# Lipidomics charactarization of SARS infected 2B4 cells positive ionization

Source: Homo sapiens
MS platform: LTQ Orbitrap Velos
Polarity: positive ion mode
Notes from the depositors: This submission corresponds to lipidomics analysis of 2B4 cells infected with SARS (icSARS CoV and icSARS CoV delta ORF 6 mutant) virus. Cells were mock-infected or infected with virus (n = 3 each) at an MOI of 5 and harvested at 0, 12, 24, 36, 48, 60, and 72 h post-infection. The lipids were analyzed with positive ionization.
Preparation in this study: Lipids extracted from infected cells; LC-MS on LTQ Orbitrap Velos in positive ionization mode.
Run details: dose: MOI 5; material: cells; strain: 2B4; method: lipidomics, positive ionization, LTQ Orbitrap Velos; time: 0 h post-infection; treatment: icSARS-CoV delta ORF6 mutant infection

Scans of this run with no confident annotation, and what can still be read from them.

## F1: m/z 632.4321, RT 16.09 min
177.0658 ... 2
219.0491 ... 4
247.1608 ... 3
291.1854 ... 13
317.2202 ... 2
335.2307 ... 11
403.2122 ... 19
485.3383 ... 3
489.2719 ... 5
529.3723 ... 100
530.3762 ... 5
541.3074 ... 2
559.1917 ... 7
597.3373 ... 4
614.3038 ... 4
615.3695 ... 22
Best ion formula, uncertain: C33H62NO10+. A better scan would help confirm this.
Peak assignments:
m/z 219.0491 C8H11O7+
m/z 529.3723 C32H51NO5+•

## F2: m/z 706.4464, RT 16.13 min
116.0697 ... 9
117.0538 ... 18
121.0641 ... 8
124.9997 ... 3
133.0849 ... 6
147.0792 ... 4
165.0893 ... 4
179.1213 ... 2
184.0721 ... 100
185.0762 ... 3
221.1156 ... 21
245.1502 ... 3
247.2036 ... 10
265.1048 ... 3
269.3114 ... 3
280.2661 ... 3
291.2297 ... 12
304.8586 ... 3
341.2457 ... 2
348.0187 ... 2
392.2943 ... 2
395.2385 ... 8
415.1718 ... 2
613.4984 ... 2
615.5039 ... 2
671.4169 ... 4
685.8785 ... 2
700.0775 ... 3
Small ions: 133.0849 C6H13O3+, 121.0641 C8H9O+, 117.0538 C5H9O3+, 116.0697 C5H10NO2+.

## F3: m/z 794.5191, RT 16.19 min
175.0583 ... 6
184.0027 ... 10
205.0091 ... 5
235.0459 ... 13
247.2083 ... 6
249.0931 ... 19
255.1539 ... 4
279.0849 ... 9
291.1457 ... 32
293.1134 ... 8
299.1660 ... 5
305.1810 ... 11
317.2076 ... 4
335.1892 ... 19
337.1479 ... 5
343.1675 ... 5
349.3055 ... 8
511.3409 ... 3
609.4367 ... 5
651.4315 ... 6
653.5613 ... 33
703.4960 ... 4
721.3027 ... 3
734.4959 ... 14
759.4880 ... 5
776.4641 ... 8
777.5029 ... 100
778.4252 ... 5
Ion formula C40H76NO14+; adduct and structure open. A better scan would help confirm this.

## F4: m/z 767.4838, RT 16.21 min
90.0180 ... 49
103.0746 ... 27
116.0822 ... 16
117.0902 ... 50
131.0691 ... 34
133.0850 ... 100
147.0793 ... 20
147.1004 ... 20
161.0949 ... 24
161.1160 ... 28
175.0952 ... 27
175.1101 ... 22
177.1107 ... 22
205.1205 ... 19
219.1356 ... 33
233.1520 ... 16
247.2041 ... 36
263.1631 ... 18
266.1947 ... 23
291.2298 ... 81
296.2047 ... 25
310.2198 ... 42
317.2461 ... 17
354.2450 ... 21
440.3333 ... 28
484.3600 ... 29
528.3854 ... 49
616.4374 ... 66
Small ions: 161.1160 C8H17O3+, 147.1004 C7H15O3+, 133.0850 C6H13O3+, 131.0691 C6H11O3+, 117.0902 C6H13O2+, 103.0746 C5H11O2+. Often a marker: 133.0850 (polyethylene glycol unit); isomers are possible.

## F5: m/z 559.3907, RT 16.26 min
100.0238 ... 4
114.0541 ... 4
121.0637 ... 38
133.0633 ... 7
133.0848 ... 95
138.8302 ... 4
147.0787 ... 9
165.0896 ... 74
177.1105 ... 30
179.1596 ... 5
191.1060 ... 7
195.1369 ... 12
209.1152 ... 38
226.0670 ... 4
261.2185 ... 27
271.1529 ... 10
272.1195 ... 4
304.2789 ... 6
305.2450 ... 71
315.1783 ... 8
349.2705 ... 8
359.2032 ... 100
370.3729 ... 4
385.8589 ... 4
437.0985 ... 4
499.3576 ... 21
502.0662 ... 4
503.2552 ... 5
Small ions: 133.0848 C6H13O3+, 121.0637 C8H9O+. Often a marker: 133.0848 (polyethylene glycol unit); isomers are possible.

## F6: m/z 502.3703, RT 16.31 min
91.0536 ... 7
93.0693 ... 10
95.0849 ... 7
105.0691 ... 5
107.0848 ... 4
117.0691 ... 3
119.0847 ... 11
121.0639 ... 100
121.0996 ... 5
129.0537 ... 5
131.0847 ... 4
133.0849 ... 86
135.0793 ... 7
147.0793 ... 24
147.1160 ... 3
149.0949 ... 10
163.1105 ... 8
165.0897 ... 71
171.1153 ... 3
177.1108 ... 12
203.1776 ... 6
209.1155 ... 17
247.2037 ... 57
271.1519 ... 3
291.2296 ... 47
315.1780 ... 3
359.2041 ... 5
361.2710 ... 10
Tentatively CCCCCCCCCc1ccc(OCCOCCOCCOCCOCCOCCO)cc1 or a related isomer (C27H48O7, [M+NH4]+).
Peak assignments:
m/z 91.0536 C7H7+
m/z 93.0693 C7H9+
m/z 95.0849 C7H11+
m/z 105.0691 C8H9+
m/z 107.0848 C8H11+
m/z 119.0847 C9H11+
m/z 121.0639 C8H9O+
m/z 121.0996 C9H13+
m/z 129.0537 C6H9O3+
m/z 135.0793 C9H11O+
m/z 147.0793 C10H11O+
m/z 149.0949 C10H13O+
m/z 163.1105 C11H15O+
m/z 165.0897 C10H13O2+
m/z 203.1776 C15H23+
m/z 209.1155 C12H17O3+
m/z 247.2037 C17H27O+
m/z 359.2041 C18H31O7+
Structure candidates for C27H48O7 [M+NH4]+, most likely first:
CCCCCCCCCc1ccc(OCCOCCOCCOCCOCCOCCO)cc1 37%
CCCCCCC(C)(C)c1ccc(OCCOCCOCCOCCOCCOCCO)cc1 29%
CCC(C)CCC(CC)c1ccc(OCCOCCOCCOCCOCCOCCO)cc1 4%
other 30%

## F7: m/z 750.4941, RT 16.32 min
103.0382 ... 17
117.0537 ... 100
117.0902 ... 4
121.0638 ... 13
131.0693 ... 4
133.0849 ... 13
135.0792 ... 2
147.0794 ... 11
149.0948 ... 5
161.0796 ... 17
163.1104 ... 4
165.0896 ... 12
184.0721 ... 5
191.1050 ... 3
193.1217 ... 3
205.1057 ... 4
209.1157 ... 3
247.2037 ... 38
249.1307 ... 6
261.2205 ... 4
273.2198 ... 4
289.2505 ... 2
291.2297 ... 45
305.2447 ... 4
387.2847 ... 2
Likely CCCCCCCCCc1ccc(OCCOCCOCCOCCOCCOCCOCCOCCOCCOCCOCC(=O)OC)cc1 (C38H68O13, [M+NH4]+).
Peak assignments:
m/z 103.0382 C4H7O3+
m/z 117.0537 C5H9O3+
m/z 121.0638 C8H9O+
m/z 133.0849 C6H13O3+
m/z 147.0794 C10H11O+
m/z 149.0948 C10H13O+
m/z 161.0796 C7H13O4+
m/z 165.0896 C10H13O2+
m/z 247.2037 C17H27O+
m/z 249.1307 C11H21O6+
m/z 291.2297 C19H31O2+
Structure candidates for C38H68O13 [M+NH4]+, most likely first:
CCCCCCCCCc1ccc(OCCOCCOCCOCCOCCOCCOCCOCCOCCOCCOCC(=O)OC)cc1 72%
CCCCCCCCCc1ccc(OCCOCCOCCOCCOCCOCCOCCOCCOCCOCCOCCC(=O)O)cc1 5%
other 23%

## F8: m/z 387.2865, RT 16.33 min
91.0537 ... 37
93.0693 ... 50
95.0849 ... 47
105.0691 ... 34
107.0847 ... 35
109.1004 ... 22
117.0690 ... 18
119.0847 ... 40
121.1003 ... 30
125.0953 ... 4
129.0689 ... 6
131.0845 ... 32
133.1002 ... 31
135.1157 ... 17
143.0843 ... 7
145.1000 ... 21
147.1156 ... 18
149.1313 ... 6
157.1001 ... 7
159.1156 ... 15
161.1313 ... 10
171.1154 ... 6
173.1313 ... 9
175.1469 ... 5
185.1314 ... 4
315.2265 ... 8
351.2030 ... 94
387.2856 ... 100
Ion formula C25H39O3+; adduct and structure open.
Peak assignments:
m/z 91.0537 C7H7+
m/z 93.0693 C7H9+
m/z 95.0849 C7H11+
m/z 105.0691 C8H9+
m/z 107.0847 C8H11+
m/z 109.1004 C8H13+
m/z 117.0690 C9H9+
m/z 119.0847 C9H11+
m/z 121.1003 C9H13+
m/z 125.0953 C8H13O+
m/z 129.0689 C10H9+
m/z 131.0845 C10H11+
m/z 133.1002 C10H13+
m/z 135.1157 C10H15+
m/z 143.0843 C11H11+
m/z 145.1000 C11H13+
m/z 147.1156 C11H15+
m/z 149.1313 C11H17+
m/z 157.1001 C12H13+
m/z 159.1156 C12H15+
m/z 161.1313 C12H17+
m/z 171.1154 C13H15+
m/z 173.1313 C13H17+
m/z 175.1469 C13H19+
m/z 185.1314 C14H17+
m/z 387.2856 C25H39O3+ precursor

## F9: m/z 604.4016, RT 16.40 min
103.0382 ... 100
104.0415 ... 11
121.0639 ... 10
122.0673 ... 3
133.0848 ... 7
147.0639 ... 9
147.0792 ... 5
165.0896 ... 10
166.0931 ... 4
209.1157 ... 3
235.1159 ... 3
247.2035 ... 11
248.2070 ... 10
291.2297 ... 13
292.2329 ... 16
Best ion formula, uncertain: C31H58NO10+. The call may need more than this one scan.
Peak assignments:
m/z 103.0382 C4H7O3+
m/z 121.0639 C8H9O+
m/z 133.0848 C6H13O3+
m/z 147.0639 C6H11O4+
m/z 147.0792 C10H11O+
m/z 165.0896 C10H13O2+
m/z 247.2035 C17H27O+
m/z 291.2297 C19H31O2+
Structure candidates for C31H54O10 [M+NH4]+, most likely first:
CCCCCCCCCc1ccc(OCCOCCOCCOCCOCCOCCOCCOCC(=O)O)cc1 27%
CCC(C)CCC(CC)c1ccc(OCCOCCOCCOCCOCCOCCOCCOCC(=O)O)cc1 4%
other 69%

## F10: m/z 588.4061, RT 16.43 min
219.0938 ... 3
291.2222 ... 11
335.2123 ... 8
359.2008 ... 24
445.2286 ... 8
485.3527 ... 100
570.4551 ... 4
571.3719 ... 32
Best ion formula, uncertain: C31H58NO9+. A better scan would help confirm this.

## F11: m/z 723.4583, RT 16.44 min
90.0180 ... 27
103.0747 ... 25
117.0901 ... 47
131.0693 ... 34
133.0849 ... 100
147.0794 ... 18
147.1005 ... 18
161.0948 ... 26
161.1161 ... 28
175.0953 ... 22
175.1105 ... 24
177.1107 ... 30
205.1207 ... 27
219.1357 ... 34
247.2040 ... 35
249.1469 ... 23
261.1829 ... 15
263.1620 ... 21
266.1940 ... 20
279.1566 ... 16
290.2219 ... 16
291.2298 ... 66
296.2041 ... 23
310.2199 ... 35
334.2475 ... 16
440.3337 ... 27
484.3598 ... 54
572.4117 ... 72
Ranked ion formulas (unconfirmed): C35H67N2O13+, score 0.27. Small ions: 161.1161 C8H17O3+, 147.1005 C7H15O3+, 133.0849 C6H13O3+, 131.0693 C6H11O3+, 117.0901 C6H13O2+, 103.0747 C5H11O2+. Often a marker: 133.0849 (polyethylene glycol unit); isomers are possible.

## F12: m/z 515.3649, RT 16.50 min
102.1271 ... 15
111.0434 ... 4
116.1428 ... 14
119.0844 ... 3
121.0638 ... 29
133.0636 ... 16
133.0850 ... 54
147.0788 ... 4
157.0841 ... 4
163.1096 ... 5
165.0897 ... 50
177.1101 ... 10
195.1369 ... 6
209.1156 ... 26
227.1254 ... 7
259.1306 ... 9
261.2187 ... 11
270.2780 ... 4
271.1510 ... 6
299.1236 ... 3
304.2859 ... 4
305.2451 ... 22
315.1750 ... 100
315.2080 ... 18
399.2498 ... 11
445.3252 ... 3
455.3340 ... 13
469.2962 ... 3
Small ions: 133.0850 C6H13O3+, 121.0638 C8H9O+, 116.1428 C7H18N+, 102.1271 C6H16N+. Often a marker: 133.0850 (polyethylene glycol unit); isomers are possible.

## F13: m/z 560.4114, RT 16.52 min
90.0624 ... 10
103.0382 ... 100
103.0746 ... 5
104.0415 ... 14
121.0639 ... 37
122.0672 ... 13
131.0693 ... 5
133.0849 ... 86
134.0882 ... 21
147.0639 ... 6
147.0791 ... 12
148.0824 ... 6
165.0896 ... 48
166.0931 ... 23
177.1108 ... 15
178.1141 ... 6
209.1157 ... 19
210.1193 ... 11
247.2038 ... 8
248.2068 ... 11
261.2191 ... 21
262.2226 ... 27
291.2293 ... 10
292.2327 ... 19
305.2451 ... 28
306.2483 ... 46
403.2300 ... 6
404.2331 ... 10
Best ion formula, uncertain: C30H58NO8+.
Peak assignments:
m/z 103.0382 C4H7O3+
m/z 103.0746 C5H11O2+
m/z 121.0639 C8H9O+
m/z 131.0693 C6H11O3+
m/z 147.0639 C6H11O4+
m/z 147.0791 C10H11O+
m/z 165.0896 C10H13O2+
m/z 209.1157 C12H17O3+
m/z 247.2038 C17H27O+
m/z 261.2191 C18H29O+
m/z 291.2293 C19H31O2+
m/z 305.2451 C20H33O2+
m/z 403.2300 C20H35O8+
Structure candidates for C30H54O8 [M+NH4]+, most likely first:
CCCCCCCCCCc1ccc(OCCOCCOCCOCCOCCOCCOCCO)cc1 (in silico) 7%
CCCCCCCC(C)(C)c1ccc(OCCOCCOCCOCCOCCOCCOCCO)cc1 (in silico) 3%
other 90%

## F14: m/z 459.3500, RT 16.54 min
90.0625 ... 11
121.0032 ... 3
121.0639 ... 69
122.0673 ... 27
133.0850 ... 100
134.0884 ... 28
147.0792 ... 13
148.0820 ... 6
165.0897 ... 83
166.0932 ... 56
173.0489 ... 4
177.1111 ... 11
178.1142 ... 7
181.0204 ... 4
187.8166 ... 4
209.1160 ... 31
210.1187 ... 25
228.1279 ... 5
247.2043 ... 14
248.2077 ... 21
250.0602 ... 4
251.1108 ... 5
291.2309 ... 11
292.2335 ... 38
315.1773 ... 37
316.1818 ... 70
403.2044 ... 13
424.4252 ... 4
Small ions: 133.0850 C6H13O3+, 121.0639 C8H9O+. Often a marker: 133.0850 (polyethylene glycol unit); isomers are possible.

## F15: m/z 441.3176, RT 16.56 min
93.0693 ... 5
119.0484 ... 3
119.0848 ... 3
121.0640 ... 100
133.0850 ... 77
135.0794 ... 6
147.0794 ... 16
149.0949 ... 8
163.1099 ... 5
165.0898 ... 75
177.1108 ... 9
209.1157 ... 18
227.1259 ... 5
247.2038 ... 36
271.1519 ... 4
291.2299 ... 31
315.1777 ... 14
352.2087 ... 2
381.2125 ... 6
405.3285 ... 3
Tentatively CCCCCCCCCc1ccc(OCCOCCOCCOCCOCCO)cc1 or a related isomer (C25H44O6, [M+H]+). Class: Phenol ethers.
Peak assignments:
m/z 93.0693 C7H9+
m/z 121.0640 C8H9O+
m/z 135.0794 C9H11O+
m/z 147.0794 C10H11O+
m/z 149.0949 C10H13O+
m/z 163.1099 C11H15O+
m/z 165.0898 C10H13O2+
m/z 209.1157 C12H17O3+
m/z 227.1259 C12H19O4+
m/z 247.2038 C17H27O+
m/z 291.2299 C19H31O2+
m/z 315.1777 C16H27O6+
Structure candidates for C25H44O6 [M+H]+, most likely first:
CCCCCCCCCc1ccc(OCCOCCOCCOCCOCCO)cc1 11%
CCCCCCC(C)(C)c1ccc(OCCOCCOCCOCCOCCO)cc1 9%
CCC(C)CCC(CC)c1ccc(OCCOCCOCCOCCOCCO)cc1 4%
other 76%

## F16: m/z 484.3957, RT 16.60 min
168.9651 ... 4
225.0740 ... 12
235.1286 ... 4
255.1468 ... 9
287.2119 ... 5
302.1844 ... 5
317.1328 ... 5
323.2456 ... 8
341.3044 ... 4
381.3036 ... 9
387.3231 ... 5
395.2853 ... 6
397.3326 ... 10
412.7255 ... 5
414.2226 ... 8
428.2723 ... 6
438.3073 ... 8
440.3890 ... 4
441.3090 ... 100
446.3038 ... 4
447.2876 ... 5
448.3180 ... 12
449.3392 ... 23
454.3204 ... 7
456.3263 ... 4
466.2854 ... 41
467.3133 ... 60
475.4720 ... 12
Best ion formula, uncertain: C28H54NO5+. A better scan would help confirm this. Some main peaks are unassigned, so the spectrum may be mixed.

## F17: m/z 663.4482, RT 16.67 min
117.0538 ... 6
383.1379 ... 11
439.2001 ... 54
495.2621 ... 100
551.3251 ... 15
[M+H]+ of C42H63O4P; probably Tris(2,4-di-tert-butylphenyl)phosphate, CC(C)(C)c1ccc(OP(=O)(Oc2ccc(C(C)(C)C)cc2C(C)(C)C)Oc2ccc(C(C)(C)C)cc2C(C)(C)C)c(C(C)(C)C)c1 or a near isomer. Class: Organic phosphoric acids and derivatives.
Peak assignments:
m/z 383.1379 C22H24O4P+
m/z 439.2001 C26H32O4P+
m/z 495.2621 C30H40O4P+
m/z 551.3251 C34H48O4P+
Structure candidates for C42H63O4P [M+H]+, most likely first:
Tris(2,4-di-tert-butylphenyl)phosphate, CC(C)(C)c1ccc(OP(=O)(Oc2ccc(C(C)(C)C)cc2C(C)(C)C)Oc2ccc(C(C)(C)C)cc2C(C)(C)C)c(C(C)(C)C)c1 43%
tris(3,5-ditert-butylphenyl) phosphate, CC(C)(C)c1cc(OP(=O)(Oc2cc(C(C)(C)C)cc(C(C)(C)C)c2)Oc2cc(C(C)(C)C)cc(C(C)(C)C)c2)cc(C(C)(C)C)c1 3%
other 54%

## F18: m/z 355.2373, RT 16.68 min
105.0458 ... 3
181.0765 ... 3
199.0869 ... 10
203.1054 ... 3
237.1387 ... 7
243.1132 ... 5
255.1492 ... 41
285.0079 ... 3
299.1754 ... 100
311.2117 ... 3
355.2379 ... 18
Likely calcium adduct ion: CaC18H37NO3+.

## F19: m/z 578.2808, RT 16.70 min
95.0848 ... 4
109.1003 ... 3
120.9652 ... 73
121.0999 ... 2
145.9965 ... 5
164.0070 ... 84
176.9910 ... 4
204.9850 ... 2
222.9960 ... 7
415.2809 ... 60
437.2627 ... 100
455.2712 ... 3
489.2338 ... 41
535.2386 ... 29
Best ion formula, uncertain: C28H46NNaO8P+.
Peak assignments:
m/z 145.9965 C2H6NNaO3P+
m/z 164.0070 C2H8NNaO4P+
m/z 222.9960 C4H9NaO7P+
m/z 415.2809 C26H39O4+
m/z 437.2627 C26H38NaO4+
m/z 489.2338 C25H39NaO6P+
m/z 535.2386 C26H41NaO8P+
